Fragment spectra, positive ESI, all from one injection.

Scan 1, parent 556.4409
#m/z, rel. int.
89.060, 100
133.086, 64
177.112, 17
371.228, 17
Likely Octaethylene glycol monododecyl ether, CCCCCCCCCCCCOCCOCCOCCOCCOCCOCCOCCOCCO or a close isomer (C28H58O9, [M+NH4]+). Class: Organooxygen compounds. (p = 0.75). Observed at 6.8 min.
Ranked candidates for C28H58O9 [M+NH4]+: Octaethylene glycol monododecyl ether, CCCCCCCCCCCCOCCOCCOCCOCCOCCOCCOCCOCCO: 0.75; something else: 0.25
Annotated peaks: 371.228: C16H35O9+; 177.112: C8H17O4+; 133.086: C6H13O3+; 89.060: C4H9O2+

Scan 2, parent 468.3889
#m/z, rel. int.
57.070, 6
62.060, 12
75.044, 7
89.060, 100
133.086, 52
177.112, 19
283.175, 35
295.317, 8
Likely formula C24H50O7 ([M+NH4]+, ion C24H54NO7+). Class: Organooxygen compounds. (p = 0.89). Observed at 6.9 min.
Ranked candidates for C24H50O7 [M+NH4]+: Hexaethylene glycol monododecyl ether, CCCCCCCCCCCCOCCOCCOCCOCCOCCOCCO: 0.15; CCCCCCCCCCC(C)OCCOCCOCCOCCOCCOCCO (in silico): 0.05; CCCCCCCC(CCCC)OCCOCCOCCOCCOCCOCCO: 0.04; something else: 0.76
Annotated peaks: 283.175: C12H27O7+; 75.044: C3H7O2+; 57.070: C4H9+

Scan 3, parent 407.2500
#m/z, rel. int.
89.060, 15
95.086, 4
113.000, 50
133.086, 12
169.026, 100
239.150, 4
By mass alone: 133.086 C6H13O3+, 89.060 C4H9O2+. Often a marker: 89.060 (polyethylene glycol unit); isomers are possible. Observed at 6.9 min.

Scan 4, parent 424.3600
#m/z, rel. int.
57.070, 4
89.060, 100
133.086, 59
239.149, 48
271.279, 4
By mass alone: 133.086 C6H13O3+, 89.060 C4H9O2+. Often a marker: 133.086 (polyethylene glycol unit), 89.060 (polyethylene glycol unit); isomers are possible. Observed at 6.9 min.

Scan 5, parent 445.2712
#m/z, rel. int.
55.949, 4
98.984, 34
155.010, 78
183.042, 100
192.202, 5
Ion formula probably C25H42KO4+. Another ion of the same compound would help confirm this. (p = 0.73). Observed at 6.9 min.
Annotated peaks: 183.042: C7H12KO3+; 155.010: C5H8KO3+; 98.984: C2H4KO2+

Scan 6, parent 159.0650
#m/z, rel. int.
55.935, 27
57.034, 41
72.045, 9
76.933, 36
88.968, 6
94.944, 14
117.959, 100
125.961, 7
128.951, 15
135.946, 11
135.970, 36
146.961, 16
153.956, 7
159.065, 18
Likely formula C7H10O4 ([M+H]+, ion C7H11O4+). Some main peaks are unassigned, so the spectrum may be mixed. Observed at 6.9 min.

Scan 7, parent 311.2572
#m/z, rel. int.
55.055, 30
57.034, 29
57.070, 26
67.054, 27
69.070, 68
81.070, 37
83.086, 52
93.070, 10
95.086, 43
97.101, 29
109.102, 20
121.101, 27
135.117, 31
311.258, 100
Likely formula C19H36O4 ([M+H-H2O]+, ion C19H35O3+). Class: Glycerolipids. (p = 0.88). Observed at 7.0 min.
Annotated peaks: 311.258: precursor; 135.117: C10H15+; 121.101: C9H13+; 109.102: C8H13+; 97.101: C7H13+; 95.086: C7H11+; 93.070: C7H9+; 83.086: C6H11+; 81.070: C6H9+; 69.070: C5H9+; 67.054: C5H7+; 57.070: C4H9+; 57.034: C3H5O+; 55.055: C4H7+

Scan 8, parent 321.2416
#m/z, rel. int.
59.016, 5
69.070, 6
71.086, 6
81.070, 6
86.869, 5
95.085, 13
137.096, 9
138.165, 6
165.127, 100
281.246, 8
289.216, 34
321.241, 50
Ion formula probably C20H33O3+. A better scan would help confirm this. (p = 0.86). Observed at 7.0 min.
Ranked candidates for C20H32O3 [M+H]+: methyl (E)-9-(3-methyl-5-pentylfuran-2-yl)non-8-enoate, CCCCCc1cc(C)c(C=CCCCCCCC(=O)OC)o1: 0.39; 6-Oxocativic acid, CC1=CC(=O)C2C(C)(C)CCCC2(C)C1CCC(C)CC(=O)O: 0.05; something else: 0.56
Annotated peaks: 321.241: precursor; 289.216: C19H29O2+ loss of CH4O; 165.127: C11H17O+; 137.096: C9H13O+; 95.085: C7H11+; 81.070: C6H9+; 71.086: C5H11+; 69.070: C5H9+

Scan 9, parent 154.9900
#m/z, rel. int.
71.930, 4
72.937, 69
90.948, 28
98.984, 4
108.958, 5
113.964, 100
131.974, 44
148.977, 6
Reads as inorganic or metal-containing ion. (p = 0.80). Observed at 7.0 min.

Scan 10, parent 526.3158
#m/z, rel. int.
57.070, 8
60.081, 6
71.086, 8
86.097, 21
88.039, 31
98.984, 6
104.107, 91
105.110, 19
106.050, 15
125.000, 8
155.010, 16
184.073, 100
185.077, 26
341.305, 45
Tentatively the lipid LPS 18:0 (C24H48NO9P, [M+H]+). (p = 0.67). Observed at 7.1 min.
Annotated peaks: 341.305: C21H41O3+; 184.073: C5H15NO4P+; 155.010: C3H8O5P+; 125.000: C2H6O4P+; 106.050: C3H8NO3+; 104.107: C5H14NO+; 98.984: H4O4P+; 88.039: C3H6NO2+; 86.097: C5H12N+; 71.086: C5H11+; 60.081: C3H10N+; 57.070: C4H9+

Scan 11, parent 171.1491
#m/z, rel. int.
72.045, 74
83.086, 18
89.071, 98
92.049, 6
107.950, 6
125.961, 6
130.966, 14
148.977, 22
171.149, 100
Tentatively 3-Cyclohexyl-1,1-dimethylurea, CN(C)C(=O)NC1CCCCC1 (C9H18N2O, [M+H]+). (p = 0.58). Observed at 7.1 min.
Ranked candidates for C9H18N2O [M+H]+: 3-Cyclohexyl-1,1-dimethylurea, CN(C)C(=O)NC1CCCCC1: 0.58; something else: 0.42
Annotated peaks: 171.149: precursor; 92.049: C6H6N+ loss of C3H13NO; 89.071: C3H9N2O+ loss of C6H10; 83.086: C6H11+ loss of C3H8N2O; 72.045: C3H6NO+ loss of C6H13N

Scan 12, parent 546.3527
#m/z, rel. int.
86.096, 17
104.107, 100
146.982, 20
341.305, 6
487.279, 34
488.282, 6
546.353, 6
Likely formula C26H54NO7P ([M+Na]+, ion C26H54NNaO7P+). Class: Glycerophospholipids. (p = 0.99). Observed at 7.1 min.
Annotated peaks: 546.353: precursor; 487.279: C23H45NaO7P+ loss of C3H9N; 341.305: C21H41O3+; 146.982: C2H5NaO4P+; 104.107: C5H14NO+; 86.096: C5H12N+

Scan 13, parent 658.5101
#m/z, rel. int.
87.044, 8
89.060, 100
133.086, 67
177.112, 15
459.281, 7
Likely formula C33H68O11 ([M+NH4]+, ion C33H72NO11+). Class: Organooxygen compounds. (p = 0.78). Observed at 7.2 min.
Ranked candidates for C33H68O11 [M+NH4]+: C13-Alcohol-10-ethoxylate, CCCCCCCCCCCCCOCCOCCOCCOCCOCCOCCOCCOCCOCCOCCO: 0.23; CCCCCCCCCCCC(C)OCCOCCOCCOCCOCCOCCOCCOCCOCCOCCO: 0.20; CC(C)CCCCCCCCCCOCCOCCOCCOCCOCCOCCOCCOCCOCCOCCO: 0.05; something else: 0.52
Annotated peaks: 459.281: C20H43O11+; 177.112: C8H17O4+; 133.086: C6H13O3+; 89.060: C4H9O2+; 87.044: C4H7O2+

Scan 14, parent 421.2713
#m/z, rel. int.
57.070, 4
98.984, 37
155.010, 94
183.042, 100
Ion formula probably C21H42O6P+. (p = 0.58). Observed at 7.2 min.
Annotated peaks: 183.042: C5H12O5P+; 155.010: C3H8O5P+; 98.984: H4O4P+; 57.070: C4H9+

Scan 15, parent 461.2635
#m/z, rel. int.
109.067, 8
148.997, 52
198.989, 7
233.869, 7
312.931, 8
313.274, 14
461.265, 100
[M+Na]+ of C21H43O7P; a weak lead is CCCCCCCCCCCCCCCC(=O)OCC(O)COP(=O)(O)OCC or something close to it. A better scan would help confirm this. (p = 0.50). Observed at 7.2 min.
Ranked candidates for C21H43O7P [M+Na]+: CCCCCCCCCCCCCCCC(=O)OCC(O)COP(=O)(O)OCC: 0.31; CCCCCCCCCCCCCCCC(=O)OCC(O)COP(=O)(OC)OC: 0.09; something else: 0.60
Annotated peaks: 461.265: precursor; 313.274: C19H37O3+; 148.997: C2H7NaO4P+

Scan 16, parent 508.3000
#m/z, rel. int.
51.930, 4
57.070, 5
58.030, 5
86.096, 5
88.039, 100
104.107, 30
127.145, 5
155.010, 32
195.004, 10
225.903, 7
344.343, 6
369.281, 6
Ion formula probably C24H47NO8P+. Class: Glycerophospholipids. (p = 0.81). Observed at 7.2 min.
Annotated peaks: 155.010: C3H8O5P+; 104.107: C5H14NO+; 88.039: C3H6NO2+; 86.096: C5H12N+; 57.070: C4H9+

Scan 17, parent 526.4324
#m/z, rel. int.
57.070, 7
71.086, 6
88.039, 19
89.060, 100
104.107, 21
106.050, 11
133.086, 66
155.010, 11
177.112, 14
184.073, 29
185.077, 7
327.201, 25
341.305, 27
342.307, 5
Ion formula probably C27H60NO8+. (p = 0.80). Observed at 7.2 min.
Annotated peaks: 327.201: C14H31O8+; 184.073: C9H12O4+•; 71.086: C5H11+; 57.070: C4H9+

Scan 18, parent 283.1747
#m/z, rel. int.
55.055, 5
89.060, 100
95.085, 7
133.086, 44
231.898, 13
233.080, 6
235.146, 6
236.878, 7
[M+H]+ of C12H26O7, probably Hexaethylene glycol, OCCOCCOCCOCCOCCOCCO. Class: Organooxygen compounds. (p = 0.84). Observed at 7.3 min.
Ranked candidates for C12H26O7 [M+H]+: Hexaethylene glycol, OCCOCCOCCOCCOCCOCCO: 0.84; something else: 0.16
Annotated peaks: 133.086: C6H13O3+ from *CCOCCOCCO; 95.085: C7H11+; 89.060: C4H9O2+ from *CCOCCO; 55.055: C4H7+

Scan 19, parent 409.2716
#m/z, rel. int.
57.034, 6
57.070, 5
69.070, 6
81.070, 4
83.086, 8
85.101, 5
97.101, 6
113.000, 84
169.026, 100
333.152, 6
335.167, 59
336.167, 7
Likely formula C20H41O6P ([M+H]+, ion C20H42O6P+). A better scan would help confirm this. (p = 0.83). Observed at 7.3 min.
Ranked candidates for C20H41O6P [M+H]+: CCCCCCCCCCCCCCCC1OCC(COP(=O)(O)OC)O1 (in silico): 0.15; something else: 0.85
Annotated peaks: 169.026: C4H10O5P+; 113.000: CH6O4P+; 97.101: C7H13+; 85.101: C6H13+; 83.086: C6H11+; 81.070: C6H9+; 69.070: C5H9+; 57.070: C4H9+; 57.034: C3H5O+

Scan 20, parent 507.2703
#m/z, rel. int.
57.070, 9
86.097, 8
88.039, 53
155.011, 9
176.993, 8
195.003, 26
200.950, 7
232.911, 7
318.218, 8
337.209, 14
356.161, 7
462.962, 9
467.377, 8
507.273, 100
By mass alone: 88.039 C3H6NO2+, 86.097 C5H12N+, 57.070 C4H9+. Observed at 7.3 min.

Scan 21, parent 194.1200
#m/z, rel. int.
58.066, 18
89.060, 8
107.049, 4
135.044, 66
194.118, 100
Likely formula C11H15NO2 ([M+H]+, ion C11H16NO2+). (p = 0.84). Observed at 7.3 min.
Ranked candidates for C11H15NO2 [M+H]+: Butyl 4-aminobenzoate, CCCCOC(=O)c1ccc(N)cc1: 0.20; pentyl pyridine-4-carboxylate, CCCCCOC(=O)c1ccncc1: 0.04; something else: 0.76
Annotated peaks: 194.118: precursor; 135.044: C8H7O2+ loss of C3H9N; 107.049: C7H7O+ loss of C4H9NO; 58.066: C3H8N+

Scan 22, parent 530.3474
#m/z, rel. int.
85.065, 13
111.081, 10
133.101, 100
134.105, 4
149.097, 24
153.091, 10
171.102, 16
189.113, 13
Likely formula C31H44O6 ([M+NH4]+, ion C31H48NO6+). Class: Benzene and substituted derivatives. (p = 0.88). Observed at 7.3 min.
Annotated peaks: 189.113: C9H17O4+; 171.102: C9H15O3+; 153.091: C9H13O2+; 149.097: C10H13O+; 133.101: C10H13+; 111.081: C7H11O+; 85.065: C5H9O+

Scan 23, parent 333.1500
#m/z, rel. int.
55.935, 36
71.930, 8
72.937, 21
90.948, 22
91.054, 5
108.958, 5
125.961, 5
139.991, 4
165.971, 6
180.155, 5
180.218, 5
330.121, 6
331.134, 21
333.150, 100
Likely iron adduct ion: FeC16H27N3O+. (p = 0.64). Observed at 7.3 min.

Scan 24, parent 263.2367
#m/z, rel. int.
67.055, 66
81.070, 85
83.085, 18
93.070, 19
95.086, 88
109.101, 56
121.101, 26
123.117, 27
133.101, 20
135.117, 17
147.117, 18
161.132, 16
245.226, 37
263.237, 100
The ion is C18H31O+. Class: Fatty Acyls. (p = 1.00). Observed at 7.4 min.
Annotated peaks: 263.237: precursor; 245.226: C18H29+ loss of H2O; 161.132: C12H17+; 147.117: C11H15+; 135.117: C10H15+; 133.101: C10H13+; 123.117: C9H15+; 121.101: C9H13+; 109.101: C8H13+; 95.086: C7H11+; 93.070: C7H9+; 83.085: C6H11+; 81.070: C6H9+; 67.055: C5H7+

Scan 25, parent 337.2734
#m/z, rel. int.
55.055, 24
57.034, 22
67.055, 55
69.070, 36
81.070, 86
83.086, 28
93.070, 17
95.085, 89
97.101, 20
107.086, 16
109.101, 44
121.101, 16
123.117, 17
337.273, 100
Likely the lipid MG 18:2 (C21H38O4, [M+H-H2O]+). (p = 0.70). Observed at 7.4 min.
Annotated peaks: 337.273: precursor; 123.117: C9H15+; 121.101: C9H13+; 109.101: C8H13+; 107.086: C8H11+; 97.101: C7H13+; 95.085: C7H11+; 93.070: C7H9+; 83.086: C6H11+; 81.070: C6H9+; 69.070: C5H9+; 67.055: C5H7+; 57.034: C3H5O+; 55.055: C4H7+

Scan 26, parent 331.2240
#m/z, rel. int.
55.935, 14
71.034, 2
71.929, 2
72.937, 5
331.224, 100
Ion formula probably C19H32NaO3+. Another ion of the same compound would help confirm this. Observed at 7.4 min.

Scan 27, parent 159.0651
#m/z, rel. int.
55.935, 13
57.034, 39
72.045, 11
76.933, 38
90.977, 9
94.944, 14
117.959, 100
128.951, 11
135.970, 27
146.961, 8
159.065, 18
Likely formula C7H10O4 ([M+H]+, ion C7H11O4+). Observed at 7.4 min.

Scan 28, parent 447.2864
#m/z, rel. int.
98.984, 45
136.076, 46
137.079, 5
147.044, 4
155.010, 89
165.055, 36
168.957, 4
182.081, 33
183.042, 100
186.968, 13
Ion formula probably C23H44O6P+. Another ion of the same compound would help confirm this. (p = 0.80). Observed at 7.4 min.
Annotated peaks: 183.042: C5H12O5P+; 165.055: C9H9O3+; 155.010: C3H8O5P+; 147.044: C9H7O2+; 98.984: H4O4P+

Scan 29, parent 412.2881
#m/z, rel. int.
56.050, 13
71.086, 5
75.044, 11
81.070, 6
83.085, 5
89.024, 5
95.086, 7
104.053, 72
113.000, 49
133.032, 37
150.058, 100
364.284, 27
Tentatively the lipid FA 18:2 amide of methionine (C23H41NO3S, [M+H]+). (p = 0.50). Observed at 7.4 min.
Annotated peaks: 364.284: C22H38NO3+ loss of CH4S; 150.058: C5H12NO2S+; 133.032: C5H9O2S+; 104.053: C4H10NS+; 95.086: C7H11+; 89.024: C3H5O3+; 83.085: C6H11+; 81.070: C6H9+; 75.044: C3H7O2+; 71.086: C5H11+; 56.050: C3H6N+

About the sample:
Organism or sample type: Mus musculus
MS platform: Q Exactive
Extract: methanol-water (1:1)
Method: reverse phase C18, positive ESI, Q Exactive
Project: ABX 3D Mouse Plates 1-16
